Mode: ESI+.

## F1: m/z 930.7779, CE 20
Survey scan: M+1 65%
(169.1016 | 2854) C13H13+
(275.1967 | 2198)
(493.3881 | 3972) C30H53O5+
(531.4009 | 4983) C33H55O5+
(533.4247 | 3462)
(546.4747 | 1980) C31H64NO6+
(595.4706 | 2172)
(601.5062 | 2681) C35H69O7+
(601.5353 | 4221)
(603.5151 | 3770)
(603.5402 | 4907)
(606.5297 | 2301) C34H72NO7+
(613.4795 | 10000) C39H65O5+
(615.4886 | 5981) C38H65NO5+•
(615.5159 | 2211) C36H71O7+
(616.5190 | 2083) C35H70NO7+
(877.7338 | 2146) C57H97O6+ (loss of 2 H2O + NH3)
(895.7594 | 2842) C57H101NO6+•
-> Tentative composition C57H104NO8+. This scan alone may not settle the call. tR 376 s.

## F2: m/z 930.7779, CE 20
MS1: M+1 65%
(275.2034 | 1881)
(491.3726 | 1603) C30H51O5+
(493.3881 | 4106) C30H53O5+
(533.4166 | 1892) C33H57O5+
(547.4509 | 1680)
(556.4296 | 1874)
(601.5068 | 4902)
(602.5248 | 2786) C39H70O4+•
(603.5365 | 7754) C39H71O4+
(604.5453 | 1942) C39H72O4+•
(613.4804 | 10000) C39H65O5+
(614.4895 | 2432) C39H66O5+•
(615.5115 | 3108)
(631.4852 | 1854)
(632.9588 | 2175)
(878.7470 | 1730) C53H100NO8+ (loss of C4H4)
(895.7294 | 2223)
(930.7903 | 2336)
-> Tentative composition C57H104NO8+. This scan alone may not settle the call. tR 377 s.

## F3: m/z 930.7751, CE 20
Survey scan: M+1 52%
(265.2553 | 1831)
(275.1960 | 2617)
(491.3827 | 1875)
(493.3813 | 1350) C37H49+
(514.3542 | 1582)
(533.4240 | 1887)
(564.4922 | 1840) C39H64O2+•
(601.5218 | 3638) C39H69O4+
(603.5320 | 10000) C39H71O4+
(604.5427 | 3486) C39H72O4+•
(613.4837 | 5679) C39H65O5+
(614.4665 | 1946) C34H64NO8+
(614.4941 | 1871) C39H66O5+•
(615.4875 | 2054) C38H65NO5+•
(877.7274 | 2107) C57H97O6+ (loss of 2 H2O + NH3)
(878.7725 | 1779)
(896.7480 | 1367) C57H100O7+•
(930.7731 | 2003) precursor
-> Tentative composition C57H104NO8+. This scan alone may not settle the call. tR 377 s.

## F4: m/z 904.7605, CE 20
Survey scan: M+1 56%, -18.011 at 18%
(257.1952 | 847)
(275.1966 | 2189)
(277.2126 | 887)
(467.3807 | 731)
(507.4050 | 1995) C31H55O5+
(519.4126 | 1164)
(533.4147 | 2430)
(534.4189 | 917)
(577.5201 | 10000) C37H69O4+
(578.5320 | 2134)
(587.4666 | 1141) C37H63O5+
(588.4693 | 726)
(589.4672 | 1775) C33H65O8+
(613.4873 | 1975)
(614.4892 | 1458) C39H66O5+•
(615.4963 | 1396) C39H67O5+
(630.4833 | 1049) C39H66O6+•
(754.5850 | 1371)
-> Tentative composition C55H102NO8+. tR 379 s.

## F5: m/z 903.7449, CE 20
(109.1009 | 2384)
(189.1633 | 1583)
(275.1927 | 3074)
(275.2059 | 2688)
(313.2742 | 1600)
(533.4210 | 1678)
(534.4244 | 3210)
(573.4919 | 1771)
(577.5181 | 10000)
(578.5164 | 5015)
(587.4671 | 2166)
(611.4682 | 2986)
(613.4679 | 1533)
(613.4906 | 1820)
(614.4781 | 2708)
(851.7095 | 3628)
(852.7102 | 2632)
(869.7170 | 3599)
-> Composition C55H100NO8+; not identified further. Class: Glycerolipids. What was isolated is the M+1 isotope of that ion. tR 378 s.

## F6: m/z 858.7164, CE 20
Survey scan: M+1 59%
(135.1176 | 1366) C10H15+
(184.0727 | 1740) C9H12O4+•
(265.2520 | 2428) C18H33O+
(345.2876 | 1479)
(373.2727 | 4209) C24H37O3+
(391.2866 | 10000)
(391.3072 | 1833) C21H43O6+
(392.2867 | 1726)
(397.3801 | 7134)
(398.3860 | 1672)
(409.2878 | 6499) C31H37+
(409.3087 | 2198) C28H41O2+
(427.3070 | 2396) C24H43O6+
(427.3247 | 1120) C31H41N+•
(428.3076 | 1644) C31H40O+•
(559.4168 | 3801)
(559.4542 | 1472) C32H63O7+
(603.5258 | 1764) C38H69NO4+•
-> Tentative composition C53H96NO7+. Class: Steroids and steroid derivatives. tR 378 s.

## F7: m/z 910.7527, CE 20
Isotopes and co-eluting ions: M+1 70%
(135.1131 | 739)
(149.1324 | 838) C11H17+
(165.1234 | 831)
(177.1655 | 845)
(241.1987 | 746)
(259.2076 | 1716)
(261.2114 | 1493)
(315.2366 | 720)
(339.2896 | 1075) C21H39O3+
(593.4561 | 2317) C39H61O4+
(597.4971 | 1180)
(598.4872 | 1973) C38H64NO4+
(599.5079 | 5737)
(875.7090 | 10000) C57H95O6+ (loss of H2O + NH3)
(876.6823 | 1208)
(876.7177 | 5073) C57H96O6+•
(877.7056 | 1520)
(877.7441 | 903)
-> Tentative composition C57H100NO7+. This scan alone may not settle the call. tR 375 s.

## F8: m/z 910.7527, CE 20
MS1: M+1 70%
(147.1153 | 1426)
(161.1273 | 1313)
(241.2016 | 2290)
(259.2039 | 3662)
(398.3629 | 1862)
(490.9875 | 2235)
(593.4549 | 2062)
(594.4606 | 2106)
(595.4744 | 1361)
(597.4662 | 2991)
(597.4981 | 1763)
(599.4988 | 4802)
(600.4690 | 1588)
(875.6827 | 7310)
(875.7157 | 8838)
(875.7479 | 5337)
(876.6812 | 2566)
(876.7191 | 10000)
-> Tentative composition C57H100NO7+. This scan alone may not settle the call. tR 374 s.

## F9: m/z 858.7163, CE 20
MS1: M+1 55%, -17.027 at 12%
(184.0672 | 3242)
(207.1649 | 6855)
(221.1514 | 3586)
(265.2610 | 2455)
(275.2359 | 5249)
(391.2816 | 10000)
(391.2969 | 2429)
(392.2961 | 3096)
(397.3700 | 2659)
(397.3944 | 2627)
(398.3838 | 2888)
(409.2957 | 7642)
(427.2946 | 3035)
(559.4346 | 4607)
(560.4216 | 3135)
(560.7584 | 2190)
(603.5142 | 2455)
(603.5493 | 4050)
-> Tentative composition C53H96NO7+. This scan alone may not settle the call. tR 379 s.

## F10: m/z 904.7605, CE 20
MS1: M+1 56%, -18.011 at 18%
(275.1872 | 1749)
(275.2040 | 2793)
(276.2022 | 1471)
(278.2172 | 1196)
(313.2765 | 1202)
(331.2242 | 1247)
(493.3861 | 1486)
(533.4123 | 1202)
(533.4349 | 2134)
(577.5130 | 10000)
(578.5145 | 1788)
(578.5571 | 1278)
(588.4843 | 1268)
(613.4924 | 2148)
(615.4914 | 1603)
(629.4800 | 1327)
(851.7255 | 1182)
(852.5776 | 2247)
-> No formula scored well. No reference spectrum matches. tR 379 s.

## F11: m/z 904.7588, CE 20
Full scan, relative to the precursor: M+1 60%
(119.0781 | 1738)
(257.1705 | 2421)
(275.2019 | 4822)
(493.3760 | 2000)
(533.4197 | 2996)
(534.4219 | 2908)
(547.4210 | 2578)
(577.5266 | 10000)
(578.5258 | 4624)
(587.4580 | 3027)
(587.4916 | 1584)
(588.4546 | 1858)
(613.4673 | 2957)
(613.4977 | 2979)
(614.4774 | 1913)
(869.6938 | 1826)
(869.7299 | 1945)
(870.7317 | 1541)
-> No formula scored well. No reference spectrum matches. tR 376 s.

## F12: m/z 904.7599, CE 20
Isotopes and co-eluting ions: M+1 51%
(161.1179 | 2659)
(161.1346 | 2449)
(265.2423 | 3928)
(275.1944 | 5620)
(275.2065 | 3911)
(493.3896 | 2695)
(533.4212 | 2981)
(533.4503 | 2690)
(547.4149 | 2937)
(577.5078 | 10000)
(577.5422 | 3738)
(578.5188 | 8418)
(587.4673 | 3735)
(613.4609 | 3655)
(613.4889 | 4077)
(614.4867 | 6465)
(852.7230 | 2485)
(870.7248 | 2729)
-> Small ions: 161.1179 C8H17O3+. No formula scored well. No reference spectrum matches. tR 375 s.

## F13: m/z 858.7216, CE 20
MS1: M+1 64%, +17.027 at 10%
(121.0990 | 775)
(135.1179 | 788) C10H15+
(149.1310 | 760)
(184.0709 | 911)
(265.2519 | 1364) C18H33O+
(305.2505 | 1131)
(319.2596 | 1199)
(323.2561 | 1162) C20H35O3+
(373.2729 | 3308) C24H37O3+
(374.2808 | 906)
(391.2825 | 10000) C24H39O4+
(392.2907 | 1923) C24H40O4+•
(397.3805 | 4871) C29H49+
(398.3737 | 1372)
(409.2938 | 9375) C24H41O5+
(410.3017 | 1979) C24H42O5+•
(427.3060 | 4253) C24H43O6+
(428.3119 | 1152)
-> Likely Sitoindoside II, CCCCCCCCC=CCCCCCCCC(=O)OCC1OC(OC2CCC3(C)C(=CCC4C3CCC3(C)C(C(C)CCC(CC)C(C)C)CCC43)C2)C(O)C(O)C1O or a close isomer (C53H92O7, [M+NH4]+). Class: Steroids and steroid derivatives. This scan alone may not settle the call. tR 374 s.
Possible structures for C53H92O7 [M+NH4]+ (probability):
- 0.08 Sitoindoside II, CCCCCCCCC=CCCCCCCCC(=O)OCC1OC(OC2CCC3(C)C(=CCC4C3CCC3(C)C(C(C)CCC(CC)C(C)C)CCC43)C2)C(O)C(O)C1O
- 0.03 CCCCCCCCC=CCCCCCCCC(=O)OC1C(OC2CCC3(C)C(=CCC4C3CCC3(C)C(C(C)CCC(CC)C(C)C)CCC43)C2)OC(CO)C(O)C1O (in silico)
- 0.89 something else

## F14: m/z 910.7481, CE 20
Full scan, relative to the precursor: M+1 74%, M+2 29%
(135.1115 | 959)
(159.1160 | 1063) C12H15+
(179.1422 | 1289) C12H19O+
(241.1943 | 1278) C18H25+
(259.2033 | 2336)
(261.2108 | 948)
(593.4460 | 1742) C38H59NO4+•
(593.4755 | 1014) C36H65O6+
(597.4680 | 2413)
(597.4993 | 1917)
(599.4999 | 3450) C39H67O4+
(600.4763 | 1157) C38H64O5+•
(601.5193 | 1266) C39H69O4+
(603.5276 | 2146)
(875.7066 | 10000) C57H95O6+ (loss of H2O + NH3)
(875.7456 | 2505)
(876.7263 | 8672) C57H96O6+•
(877.7201 | 3086) C56H95NO6+•
-> Tentative composition C57H100NO7+. tR 376 s.

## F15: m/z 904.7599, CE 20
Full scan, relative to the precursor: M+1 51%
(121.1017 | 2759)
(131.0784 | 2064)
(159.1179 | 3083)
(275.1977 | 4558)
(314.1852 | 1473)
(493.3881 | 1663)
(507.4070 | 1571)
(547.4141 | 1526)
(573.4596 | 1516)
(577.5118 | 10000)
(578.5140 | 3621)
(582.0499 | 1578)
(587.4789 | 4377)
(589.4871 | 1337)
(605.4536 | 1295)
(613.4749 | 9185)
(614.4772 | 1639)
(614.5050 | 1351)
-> Small ions: 159.1179 C12H15+, 121.1017 C9H13+. No formula scored well. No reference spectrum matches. tR 375 s.

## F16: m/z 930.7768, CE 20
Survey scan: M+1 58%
(177.1234 | 1595)
(275.2041 | 4966)
(277.2092 | 1697)
(493.4174 | 4385)
(533.4294 | 1720)
(555.4302 | 2045) C35H57NO4+•
(599.5065 | 2448) C39H67O4+
(600.5000 | 1332) C38H66NO4+
(601.5085 | 2581) C38H67NO4+•
(603.5334 | 10000) C39H71O4+
(604.5306 | 4600) C38H70NO4+
(613.4822 | 9702) C39H65O5+
(614.4843 | 2664)
(615.5055 | 1232)
(877.7241 | 1394) C57H97O6+ (loss of 2 H2O + NH3)
(878.7327 | 1890) C57H98O6+•
(895.7230 | 1433)
(930.7781 | 1467) precursor
-> Tentative composition C57H104NO8+. This scan alone may not settle the call. tR 379 s.

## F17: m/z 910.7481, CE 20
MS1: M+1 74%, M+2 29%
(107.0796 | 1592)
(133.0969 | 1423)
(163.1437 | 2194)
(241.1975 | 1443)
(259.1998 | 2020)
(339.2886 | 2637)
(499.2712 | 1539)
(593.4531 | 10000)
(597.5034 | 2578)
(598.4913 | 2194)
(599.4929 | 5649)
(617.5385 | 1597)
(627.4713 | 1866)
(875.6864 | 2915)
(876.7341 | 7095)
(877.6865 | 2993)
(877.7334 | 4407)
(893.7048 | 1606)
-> Tentative composition C57H100NO7+. This scan alone may not settle the call. tR 377 s.

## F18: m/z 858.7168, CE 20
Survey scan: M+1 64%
(127.0391 | 736) C6H7O3+
(135.1200 | 821)
(203.1815 | 570)
(261.2604 | 591)
(265.2552 | 2303)
(287.2668 | 1082)
(323.2601 | 1033)
(324.2400 | 641) C15H34NO6+
(373.2747 | 3325) C24H37O3+
(374.2790 | 665)
(391.2816 | 10000) C24H39O4+
(392.2812 | 1890) C23H38NO4+
(397.3810 | 5835) C29H49+
(398.3878 | 1735)
(409.2920 | 7017)
(410.3020 | 1602) C24H42O5+•
(427.3039 | 3447) C24H43O6+
(428.3032 | 762) C23H42NO6+
-> Likely Sitoindoside II, CCCCCCCCC=CCCCCCCCC(=O)OCC1OC(OC2CCC3(C)C(=CCC4C3CCC3(C)C(C(C)CCC(CC)C(C)C)CCC43)C2)C(O)C(O)C1O or a close isomer (C53H92O7, [M+NH4]+). Class: Steroids and steroid derivatives. tR 374 s.
Possible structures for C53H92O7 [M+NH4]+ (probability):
- 0.10 Sitoindoside II, CCCCCCCCC=CCCCCCCCC(=O)OCC1OC(OC2CCC3(C)C(=CCC4C3CCC3(C)C(C(C)CCC(CC)C(C)C)CCC43)C2)C(O)C(O)C1O
- 0.04 CCCCCCCCC=CCCCCCCCC(=O)OC1C(OC2CCC3(C)C(=CCC4C3CCC3(C)C(C(C)CCC(CC)C(C)C)CCC43)C2)OC(CO)C(O)C1O (in silico)
- 0.86 something else

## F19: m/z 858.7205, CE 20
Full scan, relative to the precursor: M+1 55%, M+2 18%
(135.1151 | 1020)
(161.1320 | 1039) C12H17+
(177.1572 | 1179)
(184.0760 | 949) C12H10NO+
(265.2517 | 1499) C18H33O+
(307.2648 | 1096) C20H35O2+
(323.2601 | 1652)
(373.2729 | 2888) C24H37O3+
(374.2777 | 1522)
(391.2837 | 10000) C24H39O4+
(392.2903 | 2542) C24H40O4+•
(397.3777 | 5645)
(397.3957 | 1525)
(398.3865 | 1210)
(409.2962 | 8198) C24H41O5+
(410.2917 | 1937) C23H40NO5+
(427.3071 | 3220) C24H43O6+
(559.4257 | 1416) C34H57NO5+•
-> Tentatively Sitoindoside II, CCCCCCCCC=CCCCCCCCC(=O)OCC1OC(OC2CCC3(C)C(=CCC4C3CCC3(C)C(C(C)CCC(CC)C(C)C)CCC43)C2)C(O)C(O)C1O or a related isomer (C53H92O7, [M+NH4]+). This scan alone may not settle the call. tR 376 s.
Possible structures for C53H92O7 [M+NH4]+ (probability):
- 0.28 Sitoindoside II, CCCCCCCCC=CCCCCCCCC(=O)OCC1OC(OC2CCC3(C)C(=CCC4C3CCC3(C)C(C(C)CCC(CC)C(C)C)CCC43)C2)C(O)C(O)C1O
- 0.04 CCCCCCCCCC=CCCCCCCCC(=O)OCC1OC(OC2CCC3(C)C(=CCC4C3CCC3(C)C(C(C)CCC(C)C(C)C)CCC43)C2)C(O)C(O)C1O
- 0.68 something else

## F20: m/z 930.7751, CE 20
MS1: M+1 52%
(133.0990 | 1882)
(135.1136 | 2656)
(275.1907 | 4229)
(275.2042 | 3010)
(336.1971 | 2852) C22H26NO2+
(493.3967 | 4185)
(533.4220 | 3489) C33H57O5+
(573.4637 | 1805)
(600.4361 | 1796) C37H60O6+•
(601.5240 | 2349)
(602.5328 | 2167) C35H72NO6+
(603.5331 | 10000) C39H71O4+
(613.4557 | 5972) C34H63NO8+•
(613.4887 | 6826)
(614.4730 | 7422)
(615.4810 | 2113) C35H67O8+
(877.7109 | 3188)
(896.7617 | 2426)
-> Tentative composition C57H104NO8+. This scan alone may not settle the call. tR 378 s.

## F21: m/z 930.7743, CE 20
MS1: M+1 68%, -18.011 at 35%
(165.1586 | 2325)
(215.1499 | 3601)
(275.1968 | 2612)
(339.2893 | 2461) C21H39O3+
(491.3767 | 3936) C33H49NO2+•
(493.3865 | 4524) C30H53O5+
(533.3967 | 3459)
(533.4277 | 8340)
(601.5246 | 10000)
(602.5442 | 2908)
(603.5277 | 8457)
(613.4697 | 3186) C35H65O8+
(613.4894 | 7812)
(615.5026 | 3193) C39H67O5+
(629.4955 | 5562) C36H69O8+
(877.7284 | 2517) C57H97O6+ (loss of 2 H2O + NH3)
(895.7235 | 6523)
(896.7554 | 3472)
-> Tentative composition C57H104NO8+. This scan alone may not settle the call. tR 375 s.

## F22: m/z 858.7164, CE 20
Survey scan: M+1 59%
(247.2367 | 1043)
(265.2479 | 2007)
(323.2576 | 1227) C20H35O3+
(373.2751 | 4292) C24H37O3+
(374.2727 | 1575)
(391.2600 | 2086)
(391.2843 | 8687) C24H39O4+
(391.3002 | 2793) C28H39O+
(392.2881 | 1495)
(397.3829 | 8857) C29H49+
(398.3871 | 2416)
(409.2941 | 10000) C24H41O5+
(410.2947 | 3113)
(427.3081 | 4482)
(559.4196 | 1390) C34H57NO5+•
(560.4452 | 1143) C35H60O5+•
(603.5179 | 1509) C35H71O7+
(842.6304 | 1090)
-> Tentative composition C53H96NO7+. Class: Steroids and steroid derivatives. tR 377 s.

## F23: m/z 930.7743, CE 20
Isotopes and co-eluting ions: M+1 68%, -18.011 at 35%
(163.1509 | 2251)
(491.3774 | 2759) C33H49NO2+•
(493.3891 | 2842) C30H53O5+
(494.3858 | 2391) C29H52NO5+
(533.4013 | 3823) C29H57O8+
(533.4312 | 2328)
(534.4337 | 2279) C29H60NO7+
(601.5190 | 7192) C39H69O4+
(602.5280 | 3911) C39H70O4+•
(603.5327 | 5723) C39H71O4+
(604.5359 | 3911)
(613.4881 | 10000)
(614.4650 | 2705) C34H64NO8+
(615.4858 | 2379)
(615.5103 | 3079)
(630.4329 | 2367)
(877.7346 | 4634) C53H99NO8+•
(895.7462 | 4036)
-> Tentative composition C57H104NO8+. This scan alone may not settle the call. tR 375 s.

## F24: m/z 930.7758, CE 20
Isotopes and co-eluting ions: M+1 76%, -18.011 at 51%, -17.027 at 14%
(196.2446 | 3000)
(277.2151 | 3254) C18H29O2+
(389.2638 | 2905)
(493.3924 | 3586) C33H51NO2+•
(531.4045 | 5571) C33H55O5+
(533.4187 | 5840) C33H57O5+
(601.5170 | 10000) C39H69O4+
(602.5206 | 3201)
(603.5389 | 5591) C39H71O4+
(604.5413 | 3635) C39H72O4+•
(613.4808 | 8696) C39H65O5+
(614.4788 | 4270) C38H64NO5+
(615.4885 | 5127) C38H65NO5+•
(629.4747 | 2396) C39H65O6+
(895.7375 | 6323) C57H99O7+ (loss of H2O + NH3)
(896.7446 | 2842) C57H100O7+•
(897.3267 | 3047)
(897.7622 | 3096)
-> Tentative composition C57H104NO8+. tR 374 s.

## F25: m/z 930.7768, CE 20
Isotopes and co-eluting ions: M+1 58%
(275.1999 | 2551) C18H27O2+
(277.2101 | 1550)
(339.2930 | 3340) C24H37N+•
(493.3504 | 2878) C29H49O6+
(533.4164 | 2642)
(573.4487 | 1898) C36H61O5+
(599.5153 | 1791)
(601.5076 | 2057)
(603.5279 | 10000)
(604.5513 | 1448) C35H74NO6+
(613.4744 | 4038) C38H63NO5+•
(613.5017 | 3972) C36H69O7+
(614.4767 | 5542) C38H64NO5+
(615.4883 | 3647) C38H65NO5+•
(878.7540 | 3005)
(879.7405 | 1797)
(895.7431 | 1495) C57H99O7+ (loss of H2O + NH3)
(896.7495 | 1790) C57H100O7+•
-> Tentative composition C57H104NO8+. This scan alone may not settle the call. tR 379 s.

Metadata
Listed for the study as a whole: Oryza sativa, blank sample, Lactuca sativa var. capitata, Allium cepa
Acquired on: Waters Xevo G2 Q-Tof
Sample metadata: organism: Cucurbita maxima; tissue: fruit storage parenchyma(fruit flesh)
Study: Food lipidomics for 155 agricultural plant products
